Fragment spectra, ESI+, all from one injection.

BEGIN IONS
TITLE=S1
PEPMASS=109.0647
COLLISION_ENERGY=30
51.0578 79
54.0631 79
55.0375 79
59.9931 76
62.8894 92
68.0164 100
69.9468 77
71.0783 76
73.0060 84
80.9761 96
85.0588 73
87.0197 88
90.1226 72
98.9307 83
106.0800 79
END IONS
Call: Composition C7H9O+; not identified further. This ion alone may not settle the call. Some main peaks are unassigned, so the spectrum may be mixed. The spectrum may be mixed. RT 4.4 min.

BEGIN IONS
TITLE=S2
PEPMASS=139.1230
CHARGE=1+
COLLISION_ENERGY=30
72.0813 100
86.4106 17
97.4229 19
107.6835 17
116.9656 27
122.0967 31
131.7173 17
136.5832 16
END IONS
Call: Composition C8H15N2+; not identified further. May be an in-source fragment. RT 4.4 min.
Peak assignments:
  122.0967: C8H12N+
  72.0813: C4H10N+

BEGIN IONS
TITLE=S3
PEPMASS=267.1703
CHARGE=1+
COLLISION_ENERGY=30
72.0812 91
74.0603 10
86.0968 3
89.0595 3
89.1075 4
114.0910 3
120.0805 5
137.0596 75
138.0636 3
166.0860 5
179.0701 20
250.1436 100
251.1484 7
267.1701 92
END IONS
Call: Tentatively COc1cc(CCC(=O)NCCCCN)ccc1O (C14H22N2O3, [M+H]+). Likely class: Phenols. RT 4.5 min.
Candidates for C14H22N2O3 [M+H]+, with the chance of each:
  0.54 COc1cc(CCC(=O)NCCCCN)ccc1O
  0.46 other
Peak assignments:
  267.1701: C14H23N2O3+ precursor
  250.1436: C14H20NO3+
  179.0701: C10H11O3+
  166.0860: C9H12NO2+
  137.0596: C8H9O2+
  120.0805: C8H10N+
  74.0603: C3H8NO+
  72.0812: C4H10N+

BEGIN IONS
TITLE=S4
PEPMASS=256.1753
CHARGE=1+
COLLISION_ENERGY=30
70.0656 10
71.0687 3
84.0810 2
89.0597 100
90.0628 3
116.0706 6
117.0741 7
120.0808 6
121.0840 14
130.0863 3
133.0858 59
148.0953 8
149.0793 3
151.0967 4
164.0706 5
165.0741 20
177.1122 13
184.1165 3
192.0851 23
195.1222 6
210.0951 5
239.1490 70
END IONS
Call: Likely pentaethylene glycol, OCCOCCOCCOCCOCCO (C10H22O6, [M+NH4]+). Likely class: Organooxygen compounds. RT 4.5 min.
Candidates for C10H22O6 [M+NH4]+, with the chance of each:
  0.87 pentaethylene glycol, OCCOCCOCCOCCOCCO
  0.13 other
Peak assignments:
  239.1490: C10H23O6+
  195.1222: C8H19O5+ (*OCCOCCOCCOCCO)
  177.1122: C8H17O4+ (*CCOCCOCCOCCO)
  151.0967: C6H15O4+ (*OCCOCCOCCO)
  89.0597: C4H9O2+ (*CCOCCO)

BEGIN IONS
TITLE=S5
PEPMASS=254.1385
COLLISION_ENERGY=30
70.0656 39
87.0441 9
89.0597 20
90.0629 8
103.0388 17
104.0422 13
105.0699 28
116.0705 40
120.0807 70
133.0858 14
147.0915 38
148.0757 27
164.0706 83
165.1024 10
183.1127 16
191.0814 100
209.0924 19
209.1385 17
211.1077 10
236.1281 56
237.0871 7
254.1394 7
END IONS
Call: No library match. Formula: undetermined. Neutral losses: H2O to 236.1281. By mass alone: 147.0915 C9H11N2+, 120.0807 C8H10N+, 116.0705 C5H10NO2+, 105.0699 C8H9+, 103.0388 C4H7O3+, 89.0597 C4H9O2+, 87.0441 C4H7O2+, 70.0656 C4H8N+. Possible markers: 120.0807 (phenylalanine immonium), 89.0597 (polyethylene glycol unit), 70.0656 (proline immonium). The spectrum may be mixed. RT 4.5 min.

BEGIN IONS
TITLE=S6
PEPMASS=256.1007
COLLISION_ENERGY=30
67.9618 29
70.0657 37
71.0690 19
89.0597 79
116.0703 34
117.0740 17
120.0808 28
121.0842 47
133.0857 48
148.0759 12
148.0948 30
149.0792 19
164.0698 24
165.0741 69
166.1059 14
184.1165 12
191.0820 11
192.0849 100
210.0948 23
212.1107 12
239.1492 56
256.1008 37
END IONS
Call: Composition C11H15N2O5+; not identified further. The selected precursor is its M+1 isotope peak. The spectrum may be mixed. RT 4.6 min.

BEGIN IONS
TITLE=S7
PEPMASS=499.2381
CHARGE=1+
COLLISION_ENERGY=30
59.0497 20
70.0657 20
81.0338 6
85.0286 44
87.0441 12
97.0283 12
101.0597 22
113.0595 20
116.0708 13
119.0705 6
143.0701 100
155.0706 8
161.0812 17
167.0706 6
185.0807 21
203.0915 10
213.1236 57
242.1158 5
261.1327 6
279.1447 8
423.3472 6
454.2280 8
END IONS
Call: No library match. Formula: undetermined. By mass alone: 167.0706 C9H11O3+, 155.0706 C8H11O3+, 143.0701 C7H11O3+, 119.0705 C5H11O3+, 116.0708 C5H10NO2+, 113.0595 C6H9O2+, 101.0597 C5H9O2+, 97.0283 C5H5O2+, 87.0441 C4H7O2+, 85.0286 C4H5O2+, 81.0338 C5H5O+, 70.0657 C4H8N+, 59.0497 C3H7O+. Possible markers: 70.0657 (proline immonium). RT 4.7 min.

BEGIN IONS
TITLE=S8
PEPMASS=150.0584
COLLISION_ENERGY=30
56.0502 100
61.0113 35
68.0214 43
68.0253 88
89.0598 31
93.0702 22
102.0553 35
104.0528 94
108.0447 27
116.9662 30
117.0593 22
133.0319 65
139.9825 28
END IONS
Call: [M+H]+ of C5H11NO2S; a weak lead is Methionine, CSCCC(N)C(=O)O or something close to it. Likely class: Carboxylic acids and derivatives. RT 4.8 min.
Candidates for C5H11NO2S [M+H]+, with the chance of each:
  0.33 Methionine, CSCCC(N)C(=O)O
  0.67 other
Peak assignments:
  133.0319: C5H9O2S+
  104.0528: C4H10NS+
  102.0553: C4H8NO2+
  89.0598: C4H9O2+
  61.0113: C2H5S+
  56.0502: C3H6N+

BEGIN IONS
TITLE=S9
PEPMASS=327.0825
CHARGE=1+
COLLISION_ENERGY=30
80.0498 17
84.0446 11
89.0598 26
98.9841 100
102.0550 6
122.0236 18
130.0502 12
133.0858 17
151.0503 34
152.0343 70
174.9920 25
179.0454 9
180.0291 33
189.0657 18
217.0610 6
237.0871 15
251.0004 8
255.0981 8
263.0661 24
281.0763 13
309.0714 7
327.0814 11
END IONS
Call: Ion formula probably C13H15N2O8+. RT 4.8 min.
Candidates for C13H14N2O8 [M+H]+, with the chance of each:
  0.39 2-[[carboxy-(2-nitrophenyl)methyl]amino]pentanedioic acid, O=C(O)CCC(NC(C(=O)O)c1ccccc1[N+](=O)[O-])C(=O)O
  0.04 NC(CCC(=O)OC(C(=O)O)c1ccccc1[N+](=O)[O-])C(=O)O
  0.04 Miraxanthin II, O=C(O)CC(N=CC=C1C=C(C(=O)O)NC(C(=O)O)C1)C(=O)O
  0.53 other
Peak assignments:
  327.0814: C13H15N2O8+ precursor
  309.0714: C13H13N2O7+
  281.0763: C12H13N2O6+
  263.0661: C12H11N2O5+
  255.0981: C11H15N2O5+
  237.0871: C11H13N2O4+
  217.0610: C11H9N2O3+
  189.0657: C10H9N2O2+
  180.0291: C8H6NO4+
  179.0454: C8H7N2O3+
  152.0343: C7H6NO3+
  151.0503: C7H7N2O2+
  130.0502: C5H8NO3+
  122.0236: C6H4NO2+
  102.0550: C4H8NO2+
  89.0598: C4H9O2+
  84.0446: C4H6NO+
  80.0498: C5H6N+

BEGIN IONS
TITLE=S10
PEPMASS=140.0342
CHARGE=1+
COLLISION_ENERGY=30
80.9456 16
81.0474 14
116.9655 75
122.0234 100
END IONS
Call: Composition C6H6NO3+; not identified further. May be an in-source fragment. RT 4.9 min.

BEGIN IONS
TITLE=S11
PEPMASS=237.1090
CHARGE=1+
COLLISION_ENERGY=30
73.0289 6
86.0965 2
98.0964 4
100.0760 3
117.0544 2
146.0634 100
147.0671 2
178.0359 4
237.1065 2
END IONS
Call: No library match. Tentative formulas, best first: C9H21N2OS2+, score 0.78. Top candidate: [M+H]+ of C9H20N2OS2. Assuming C9H21N2OS2+: main product ions: 146.0634 C6H12NOS+, 98.0964 C6H12N+. RT 4.9 min.

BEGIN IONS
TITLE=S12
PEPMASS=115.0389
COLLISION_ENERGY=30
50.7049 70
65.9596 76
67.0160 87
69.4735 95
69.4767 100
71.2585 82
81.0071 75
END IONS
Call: Ion formula probably C5H7O3+. Some main peaks are unassigned, so the spectrum may be mixed. The spectrum may be mixed. RT 4.9 min.

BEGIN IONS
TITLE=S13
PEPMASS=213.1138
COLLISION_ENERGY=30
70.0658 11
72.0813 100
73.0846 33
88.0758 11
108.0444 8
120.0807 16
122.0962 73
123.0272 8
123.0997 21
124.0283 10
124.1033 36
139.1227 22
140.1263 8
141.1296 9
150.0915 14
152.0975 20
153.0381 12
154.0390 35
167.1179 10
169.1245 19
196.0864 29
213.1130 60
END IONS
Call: Likely formula C10H14N2O3 ([M+H]+, ion C10H15N2O3+). The selected precursor is its M+2 isotope peak. The spectrum may be mixed. RT 4.9 min.

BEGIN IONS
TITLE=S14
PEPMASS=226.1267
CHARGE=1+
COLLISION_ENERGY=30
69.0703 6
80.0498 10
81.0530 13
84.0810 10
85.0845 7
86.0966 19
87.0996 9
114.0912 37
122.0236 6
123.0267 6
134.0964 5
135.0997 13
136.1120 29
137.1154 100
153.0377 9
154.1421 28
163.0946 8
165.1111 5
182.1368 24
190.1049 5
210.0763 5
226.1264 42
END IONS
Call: Composition C11H17N2O3+; not identified further. The selected precursor is its M+1 isotope peak. RT 4.9 min.

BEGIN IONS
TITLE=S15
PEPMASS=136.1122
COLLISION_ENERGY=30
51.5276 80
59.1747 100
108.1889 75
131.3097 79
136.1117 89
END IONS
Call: Composition C9H14N+; not identified further. May be an in-source fragment. The spectrum may be mixed. RT 4.9 min.

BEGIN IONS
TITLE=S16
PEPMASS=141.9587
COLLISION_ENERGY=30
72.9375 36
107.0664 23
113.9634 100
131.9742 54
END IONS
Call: Reads as inorganic or metal-containing ion. RT 5.0 min.

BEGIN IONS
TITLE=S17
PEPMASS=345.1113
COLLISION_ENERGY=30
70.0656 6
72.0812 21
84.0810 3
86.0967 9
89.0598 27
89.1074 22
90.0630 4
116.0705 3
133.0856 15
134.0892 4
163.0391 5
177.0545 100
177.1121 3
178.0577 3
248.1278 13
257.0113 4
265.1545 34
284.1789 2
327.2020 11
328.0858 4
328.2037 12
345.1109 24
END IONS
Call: [M+H]+ of C14H20N2O6S; a weak lead is COc1cc(C=CC(O)=NCCCCN)ccc1OS(=O)(=O)O or something close to it. RT 5.1 min.
Candidates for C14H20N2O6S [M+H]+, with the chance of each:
  0.26 COc1cc(C=CC(O)=NCCCCN)ccc1OS(=O)(=O)O
  0.74 other
Peak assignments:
  345.1109: C14H21N2O6S+ precursor
  265.1545: C14H21N2O3+
  248.1278: C14H18NO3+
  177.0545: C10H9O3+
  163.0391: C9H7O3+
  89.1074: C4H13N2+
  89.0598: C4H9O2+
  86.0967: C5H12N+
  72.0812: C4H10N+
  70.0656: C4H8N+

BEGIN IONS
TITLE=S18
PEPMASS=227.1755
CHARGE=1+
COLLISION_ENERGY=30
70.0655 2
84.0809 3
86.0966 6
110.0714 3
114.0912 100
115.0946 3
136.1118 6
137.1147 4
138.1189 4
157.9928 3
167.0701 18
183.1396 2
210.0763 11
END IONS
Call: Ion formula probably C12H23N2O2+. RT 5.1 min.
Peak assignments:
  136.1118: C9H14N+
  114.0912: C6H12NO+
  86.0966: C5H12N+

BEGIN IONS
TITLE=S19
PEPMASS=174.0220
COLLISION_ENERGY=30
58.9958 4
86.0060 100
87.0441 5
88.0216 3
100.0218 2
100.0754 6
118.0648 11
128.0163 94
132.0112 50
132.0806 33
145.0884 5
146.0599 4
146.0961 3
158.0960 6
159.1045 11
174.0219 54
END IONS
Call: Likely formula C6H7NO3S ([M+H]+, ion C6H8NO3S+). RT 5.1 min.
Candidates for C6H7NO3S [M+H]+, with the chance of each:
  0.21 CC(=O)C1=NC(C(=O)O)CS1 (in silico)
  0.07 7-oxo-4-thia-1-azabicyclo[3.2.0]heptane-2-carboxylic acid, O=C(O)C1CSC2CC(=O)N21
  0.72 other
Peak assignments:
  174.0219: C6H8NO3S+ precursor
  132.0112: C4H6NO2S+
  128.0163: C5H6NOS+
  87.0441: C4H7O2+
  86.0060: C3H4NS+

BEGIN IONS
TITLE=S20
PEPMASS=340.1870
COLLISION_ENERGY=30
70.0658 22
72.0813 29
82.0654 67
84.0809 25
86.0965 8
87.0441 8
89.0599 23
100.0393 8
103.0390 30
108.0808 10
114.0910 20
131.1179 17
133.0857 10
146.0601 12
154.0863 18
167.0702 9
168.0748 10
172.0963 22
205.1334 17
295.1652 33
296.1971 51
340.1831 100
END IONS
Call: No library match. Tentative formulas, best first: C16H26N3O5+, score 0.51. Top candidate: [M+H]+ of C16H25N3O5. Assuming C16H26N3O5+: fragment formulas: 296.1971 C15H26N3O3+, 295.1652 C15H23N2O4+, 205.1334 C12H17N2O+, 172.0963 C8H14NO3+, 167.0702 C9H11O3+, 154.0863 C8H12NO2+, 146.0601 C9H8NO+, 131.1179 C6H15N2O+, 114.0910 C6H12NO+, 108.0808 C7H10N+, 103.0390 C4H7O3+, 100.0393 C4H6NO2+, 89.0599 C4H9O2+, 87.0441 C4H7O2+, 86.0965 C5H12N+, 84.0809 C5H10N+, 82.0654 C5H8N+, 72.0813 C4H10N+, 70.0658 C4H8N+. Neutral losses: CO2 to 296.1971, CH3NO to 295.1652. RT 5.2 min.

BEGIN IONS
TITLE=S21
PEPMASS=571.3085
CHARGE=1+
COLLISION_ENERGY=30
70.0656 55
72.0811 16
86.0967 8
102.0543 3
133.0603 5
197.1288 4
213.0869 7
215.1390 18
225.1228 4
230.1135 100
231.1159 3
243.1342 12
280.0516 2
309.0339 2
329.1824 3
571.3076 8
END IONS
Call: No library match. Formula: undetermined. By mass alone: 86.0967 C5H12N+, 72.0811 C4H10N+, 70.0656 C4H8N+. Possible markers: 70.0656 (proline immonium). RT 5.3 min.

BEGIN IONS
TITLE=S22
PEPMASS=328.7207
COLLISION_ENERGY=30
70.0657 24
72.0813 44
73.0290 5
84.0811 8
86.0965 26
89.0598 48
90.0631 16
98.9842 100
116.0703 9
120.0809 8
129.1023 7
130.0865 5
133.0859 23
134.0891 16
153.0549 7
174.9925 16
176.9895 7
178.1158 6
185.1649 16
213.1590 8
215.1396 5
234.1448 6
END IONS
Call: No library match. Formula: undetermined. By mass alone: 120.0809 C8H10N+, 116.0703 C5H10NO2+, 89.0598 C4H9O2+, 86.0965 C5H12N+, 84.0811 C5H10N+, 73.0290 C3H5O2+, 72.0813 C4H10N+, 70.0657 C4H8N+. Possible markers: 89.0598 (polyethylene glycol unit), 86.0965 (leucine or isoleucine immonium), 70.0657 (proline immonium). The spectrum may be mixed. RT 5.5 min.

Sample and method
MS platform: Thermo Scientific Q Exactive Plus
